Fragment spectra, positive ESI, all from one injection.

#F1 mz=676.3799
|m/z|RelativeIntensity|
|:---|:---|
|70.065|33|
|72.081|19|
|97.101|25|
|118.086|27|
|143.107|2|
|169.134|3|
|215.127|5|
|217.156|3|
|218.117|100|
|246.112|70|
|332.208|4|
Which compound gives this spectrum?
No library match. No formula scored well. Small ions: 118.086 C5H12NO2+, 97.101 C7H13+, 72.081 C4H10N+, 70.065 C4H8N+. Elutes at 17.8 min.

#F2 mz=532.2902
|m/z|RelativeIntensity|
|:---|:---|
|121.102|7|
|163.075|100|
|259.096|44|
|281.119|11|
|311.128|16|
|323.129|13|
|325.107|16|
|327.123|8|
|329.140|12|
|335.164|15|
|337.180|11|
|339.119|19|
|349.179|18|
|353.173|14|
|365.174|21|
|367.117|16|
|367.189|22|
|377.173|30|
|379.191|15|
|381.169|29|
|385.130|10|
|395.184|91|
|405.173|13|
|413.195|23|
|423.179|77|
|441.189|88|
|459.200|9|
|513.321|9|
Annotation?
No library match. No formula scored well. Small ions: 121.102 C9H13+. Elutes at 17.9 min.

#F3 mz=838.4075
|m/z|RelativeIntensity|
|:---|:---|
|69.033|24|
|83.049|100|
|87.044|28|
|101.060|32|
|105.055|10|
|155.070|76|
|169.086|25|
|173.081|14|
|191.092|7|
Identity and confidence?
Peaks explained: 155.070 C8H11O3+, 101.060 C5H9O2+, 87.044 C4H7O2+, 83.049 C5H7O+. Ion C38H64NO19+, likely [M+NH4]+ of C38H60O19; structure open. Confidence 0.72. Elutes at 18.0 min.
Candidates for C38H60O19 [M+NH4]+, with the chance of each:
  CCOC(=O)CC(C)OC(=O)CC(C)OC(=O)CC(C)OC(=O)CC(C)OC(=O)CC(C)OC(=O)CC(C)OC(=O)CC(C)OC(=O)CC(C)OC(=O)CC(C)O (in silico): 15%
  other: 85%

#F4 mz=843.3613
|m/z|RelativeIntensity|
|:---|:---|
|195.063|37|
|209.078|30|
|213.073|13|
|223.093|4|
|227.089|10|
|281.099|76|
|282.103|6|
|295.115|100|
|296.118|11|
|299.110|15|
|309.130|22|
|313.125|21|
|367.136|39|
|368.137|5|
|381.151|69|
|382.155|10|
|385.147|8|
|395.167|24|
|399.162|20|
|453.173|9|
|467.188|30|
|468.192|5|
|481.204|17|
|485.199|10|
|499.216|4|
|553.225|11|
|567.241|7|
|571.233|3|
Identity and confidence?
Tentative composition C38H60NaO19+. Confidence 0.78. Elutes at 18.0 min.

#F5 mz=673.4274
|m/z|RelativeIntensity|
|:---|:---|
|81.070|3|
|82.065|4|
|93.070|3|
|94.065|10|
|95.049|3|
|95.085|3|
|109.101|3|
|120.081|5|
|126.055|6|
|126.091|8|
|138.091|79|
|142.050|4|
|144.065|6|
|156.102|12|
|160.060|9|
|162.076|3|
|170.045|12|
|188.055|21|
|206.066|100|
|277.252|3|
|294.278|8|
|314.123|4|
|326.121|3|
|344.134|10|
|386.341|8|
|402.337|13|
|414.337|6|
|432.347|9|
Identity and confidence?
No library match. No formula scored well. Small ions: 156.102 C8H14NO2+, 144.065 C6H10NO3+, 138.091 C8H12NO+, 126.091 C7H12NO+, 126.055 C6H8NO2+, 94.065 C6H8N+. Elutes at 18.0 min.

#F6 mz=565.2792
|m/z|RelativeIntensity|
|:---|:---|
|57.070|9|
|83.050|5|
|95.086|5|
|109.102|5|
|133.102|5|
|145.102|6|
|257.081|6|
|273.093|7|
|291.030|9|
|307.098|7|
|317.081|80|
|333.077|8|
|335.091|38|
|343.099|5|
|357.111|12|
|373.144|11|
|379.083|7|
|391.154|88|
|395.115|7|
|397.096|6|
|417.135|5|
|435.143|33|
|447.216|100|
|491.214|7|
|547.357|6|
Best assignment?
Tentative composition C33H41O8+. Confidence 0.60. Elutes at 18.0 min.

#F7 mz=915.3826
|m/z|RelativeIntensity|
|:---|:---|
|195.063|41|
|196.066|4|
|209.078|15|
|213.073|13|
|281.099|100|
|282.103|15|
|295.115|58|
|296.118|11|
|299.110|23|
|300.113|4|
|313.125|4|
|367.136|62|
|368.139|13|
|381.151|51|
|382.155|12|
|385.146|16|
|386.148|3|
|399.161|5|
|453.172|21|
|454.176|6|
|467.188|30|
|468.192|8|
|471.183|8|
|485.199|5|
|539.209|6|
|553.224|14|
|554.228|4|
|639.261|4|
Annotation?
Main product ions: 381.151 C17H26NaO8+, 367.136 C16H24NaO8+, 295.115 C13H20NaO6+, 281.099 C12H18NaO6+. Tentative composition C41H64NaO21+. Confidence 0.58. Elutes at 18.0 min.

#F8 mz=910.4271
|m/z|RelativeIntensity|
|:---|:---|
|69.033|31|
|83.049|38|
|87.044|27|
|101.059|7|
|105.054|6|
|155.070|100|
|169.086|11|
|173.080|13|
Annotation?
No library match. No formula scored well. Small ions: 155.070 C8H11O3+, 105.054 C4H9O3+, 87.044 C4H7O2+. Elutes at 18.1 min.

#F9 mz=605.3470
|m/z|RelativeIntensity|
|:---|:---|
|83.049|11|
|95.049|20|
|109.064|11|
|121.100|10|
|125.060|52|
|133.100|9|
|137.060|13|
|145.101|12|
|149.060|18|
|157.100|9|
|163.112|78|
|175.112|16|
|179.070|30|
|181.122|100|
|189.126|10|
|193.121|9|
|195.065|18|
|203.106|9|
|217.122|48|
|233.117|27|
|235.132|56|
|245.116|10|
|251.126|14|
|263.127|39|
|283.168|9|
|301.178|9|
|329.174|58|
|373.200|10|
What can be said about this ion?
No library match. Formula candidates: C37H49O7+ 0.77. Top candidate: [M+H]+ of C37H48O7. Small ions: 163.112 C11H15O+, 145.101 C11H13+, 137.060 C8H9O2+, 133.100 C10H13+, 125.060 C7H9O2+, 121.100 C9H13+, 95.049 C6H7O+. Elutes at 18.1 min.

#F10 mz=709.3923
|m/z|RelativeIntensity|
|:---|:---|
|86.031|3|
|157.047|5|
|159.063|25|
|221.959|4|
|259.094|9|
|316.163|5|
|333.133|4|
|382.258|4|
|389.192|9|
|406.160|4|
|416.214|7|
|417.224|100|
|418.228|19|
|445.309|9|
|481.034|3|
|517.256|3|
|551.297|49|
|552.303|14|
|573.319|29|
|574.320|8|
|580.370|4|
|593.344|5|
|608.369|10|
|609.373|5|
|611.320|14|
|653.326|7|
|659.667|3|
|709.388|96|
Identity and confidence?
Assigned ions: 445.309 C31H41O2+, 417.224 C22H34NaO6+, 389.192 C20H30NaO6+, 159.063 C5H12NaO4+. Tentative composition C39H58NaO10+. Confidence 0.81. Elutes at 18.3 min.

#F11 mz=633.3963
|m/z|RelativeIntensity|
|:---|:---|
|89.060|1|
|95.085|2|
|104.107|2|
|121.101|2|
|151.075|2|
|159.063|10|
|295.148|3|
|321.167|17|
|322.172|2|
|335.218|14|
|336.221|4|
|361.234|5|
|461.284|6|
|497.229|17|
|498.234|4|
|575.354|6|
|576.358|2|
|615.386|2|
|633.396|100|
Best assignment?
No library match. No formula scored well. Losses from the precursor: H2O to 615.386. Small ions: 121.101 C9H13+, 104.107 C5H14NO+, 95.085 C7H11+, 89.060 C4H9O2+. Elutes at 18.3 min.

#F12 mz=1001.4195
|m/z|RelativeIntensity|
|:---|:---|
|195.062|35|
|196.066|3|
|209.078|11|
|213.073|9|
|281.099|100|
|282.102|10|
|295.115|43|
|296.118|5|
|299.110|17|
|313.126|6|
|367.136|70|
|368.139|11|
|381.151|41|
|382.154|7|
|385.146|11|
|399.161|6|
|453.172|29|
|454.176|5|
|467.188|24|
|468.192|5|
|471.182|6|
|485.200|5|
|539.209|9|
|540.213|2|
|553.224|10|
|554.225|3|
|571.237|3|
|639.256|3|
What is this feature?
Tentative composition C45H70NaO23+. Confidence 0.51. Elutes at 18.4 min.

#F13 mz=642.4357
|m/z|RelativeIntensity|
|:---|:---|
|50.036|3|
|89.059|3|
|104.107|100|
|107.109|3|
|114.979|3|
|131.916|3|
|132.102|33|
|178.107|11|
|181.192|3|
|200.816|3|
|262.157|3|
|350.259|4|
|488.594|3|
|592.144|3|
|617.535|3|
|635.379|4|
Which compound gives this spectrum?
Tentative composition C38H60NO7+. Confidence 0.70. Elutes at 18.5 min.
Candidates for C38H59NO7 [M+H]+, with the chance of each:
  CCC=CCC=CCC=CCC=CCC=CCC=CCC=CCC=CCCC(=O)OCC(O)COC(OCC[N+](C)(C)C)C(=O)[O-] (in silico): 14%
  other: 86%

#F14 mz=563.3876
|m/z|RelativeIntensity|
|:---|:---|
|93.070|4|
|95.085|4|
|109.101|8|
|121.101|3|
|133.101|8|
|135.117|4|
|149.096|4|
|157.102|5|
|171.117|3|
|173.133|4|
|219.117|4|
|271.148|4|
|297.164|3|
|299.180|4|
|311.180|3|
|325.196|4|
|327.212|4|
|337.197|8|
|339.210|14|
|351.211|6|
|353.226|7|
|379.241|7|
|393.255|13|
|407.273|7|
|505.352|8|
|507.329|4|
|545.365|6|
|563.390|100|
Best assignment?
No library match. No formula scored well. Small ions: 173.133 C13H17+, 171.117 C13H15+, 149.096 C10H13O+, 135.117 C10H15+, 133.101 C10H13+, 109.101 C8H13+, 95.085 C7H11+, 93.070 C7H9+. Elutes at 18.6 min.

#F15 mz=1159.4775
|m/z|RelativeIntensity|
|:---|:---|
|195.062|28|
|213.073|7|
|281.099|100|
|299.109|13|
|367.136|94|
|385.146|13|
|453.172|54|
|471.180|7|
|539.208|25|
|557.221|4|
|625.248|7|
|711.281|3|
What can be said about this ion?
Main product ions: 367.136 C16H24NaO8+, 281.099 C12H18NaO6+. Ion C52H80NaO27+, likely [M+Na]+ of C52H80O27; structure open. Confidence 0.82. Elutes at 18.8 min.
Candidates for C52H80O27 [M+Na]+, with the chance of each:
  CC(O)CC(=O)OC(C)CC(=O)OC(C)CC(=O)OC(C)CC(=O)OC(C)CC(=O)OC(C)CC(=O)OC(C)CC(=O)OC(C)CC(=O)OC(C)CC(=O)OC(C)CC(=O)OC(C)CC(=O)OC(C)CC(=O)OC(C)CC(=O)O (in silico): 18%
  other: 82%

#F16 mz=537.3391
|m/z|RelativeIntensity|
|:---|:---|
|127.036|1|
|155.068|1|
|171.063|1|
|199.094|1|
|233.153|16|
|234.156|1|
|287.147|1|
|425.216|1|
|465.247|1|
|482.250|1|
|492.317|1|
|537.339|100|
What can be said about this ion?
Ion C28H50NaO8+, likely [M+Na]+ of C28H50O8; structure open. Confidence 0.74. Elutes at 18.9 min.
Candidates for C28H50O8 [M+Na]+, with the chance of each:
  CC(C)(C)CC(C)(C)c1ccc(OCCOCCOCCOCCOCCOCCOCCO)cc1: 46%
  CCCCCCCCc1ccc(OCCOCCOCCOCCOCCOCCOCCO)cc1: 3%
  other: 51%

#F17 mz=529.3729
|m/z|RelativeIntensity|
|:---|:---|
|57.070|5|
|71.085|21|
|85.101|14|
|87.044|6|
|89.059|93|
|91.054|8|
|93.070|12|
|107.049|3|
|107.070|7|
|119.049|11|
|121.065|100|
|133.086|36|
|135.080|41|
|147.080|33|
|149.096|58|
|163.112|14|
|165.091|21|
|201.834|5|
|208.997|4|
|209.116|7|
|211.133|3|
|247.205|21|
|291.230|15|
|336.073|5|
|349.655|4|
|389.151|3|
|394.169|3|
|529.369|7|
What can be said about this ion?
Tentatively CCCCCCCCCc1ccc(OCCOCCOCCOCCOCCOCCOCCO)cc1 or a related isomer (C29H52O8, [M+H]+). Likely class: Phenol ethers. Confidence 0.52. Elutes at 19.6 min.
Candidates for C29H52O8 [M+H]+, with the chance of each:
  CCCCCCCCCc1ccc(OCCOCCOCCOCCOCCOCCOCCO)cc1: 43%
  CCCCCCC(C)(C)c1ccc(OCCOCCOCCOCCOCCOCCOCCO)cc1: 5%
  CCCCCCCCCc1ccccc1OCCOCCOCCOCCOCCOCCOCCO: 3%
  other: 49%

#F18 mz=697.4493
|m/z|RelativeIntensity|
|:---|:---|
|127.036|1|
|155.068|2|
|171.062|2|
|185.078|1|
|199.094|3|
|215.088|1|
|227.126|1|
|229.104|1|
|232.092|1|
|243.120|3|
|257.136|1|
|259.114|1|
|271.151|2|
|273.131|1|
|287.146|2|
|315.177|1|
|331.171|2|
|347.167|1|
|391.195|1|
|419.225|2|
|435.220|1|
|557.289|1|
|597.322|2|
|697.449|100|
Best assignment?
Ion C36H66NaO11+, likely [M+Na]+ of C36H66O11; structure open. Confidence 0.79. Elutes at 19.7 min.
Candidates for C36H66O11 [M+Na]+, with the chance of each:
  CCCCCc1ccc(OCCOCCOCCOCCOCCOCCOCCOCCOCCOCCO)c(CCCCC)c1: 45%
  CCCCCCCCCCc1ccccc1OCCOCCOCCOCCOCCOCCOCCOCCOCCOCCO: 14%
  CCCCCc1cccc(OCCOCCOCCOCCOCCOCCOCCOCCOCCOCCO)c1CCCCC: 4%
  other: 37%

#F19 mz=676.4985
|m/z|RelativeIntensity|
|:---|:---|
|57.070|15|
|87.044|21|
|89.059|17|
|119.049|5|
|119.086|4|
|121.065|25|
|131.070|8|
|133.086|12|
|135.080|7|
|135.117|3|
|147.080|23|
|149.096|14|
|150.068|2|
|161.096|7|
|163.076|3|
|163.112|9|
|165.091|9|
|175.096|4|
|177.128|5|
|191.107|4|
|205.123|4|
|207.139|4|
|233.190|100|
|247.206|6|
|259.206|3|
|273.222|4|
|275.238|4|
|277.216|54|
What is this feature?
Ion C36H70NO10+, likely [M+NH4]+ of C36H66O10; structure open. Confidence 0.90. Elutes at 20.3 min.
Candidates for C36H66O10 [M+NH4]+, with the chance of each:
  CCCCCCCCCCCCc1ccc(OCCOCCOCCOCCOCCOCCOCCOCCOCCO)cc1: 7%
  CCCCOCCOCCOCCOCCOCCOCCOCCOCCOCCOc1ccc(C(C)(C)CC(C)(C)C)cc1 (in silico): 5%
  CCCCCCCCc1ccc(OCCOCCOCCOCCOCCOCCOCCOCCOCCOCCCC)cc1: 4%
  other: 84%

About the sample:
Organism or sample type: Ostreopsis
MS platform: LTQ Orbitrap Elite
Extract: PPL solid phase extraction at pH 8
Material: culture supernatant
Method: high m/z range
Data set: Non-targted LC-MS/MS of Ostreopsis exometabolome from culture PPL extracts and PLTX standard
Tags: Ostreopsis, DOM, exometabolome
